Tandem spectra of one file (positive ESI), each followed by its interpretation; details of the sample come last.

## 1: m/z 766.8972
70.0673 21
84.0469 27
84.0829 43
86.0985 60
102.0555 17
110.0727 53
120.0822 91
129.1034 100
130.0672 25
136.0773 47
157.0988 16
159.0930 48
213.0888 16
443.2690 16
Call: Fragments with one fitting formula: 102.0555 C4H8NO2+. Eluted at 5.2 min.

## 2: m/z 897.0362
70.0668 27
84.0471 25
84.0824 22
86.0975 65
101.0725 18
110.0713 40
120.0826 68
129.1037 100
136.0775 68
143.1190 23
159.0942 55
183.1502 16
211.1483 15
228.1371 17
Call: No confident match or formula. Eluted at 5.2 min.

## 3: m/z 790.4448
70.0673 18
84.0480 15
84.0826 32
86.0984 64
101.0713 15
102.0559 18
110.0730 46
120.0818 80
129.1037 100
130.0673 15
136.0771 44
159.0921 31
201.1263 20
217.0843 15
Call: Fragments with one fitting formula: 101.0713 C4H9N2O+. Eluted at 5.3 min.

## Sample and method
Sample origin: Rattus sp.
Instrument: maXis
Preparation in this study: C18 reversed-phase UHPLC with Bruker maXis Impact, positive polarity LC-MS/MS.
Sample: material: pelvic floor muscle
Project: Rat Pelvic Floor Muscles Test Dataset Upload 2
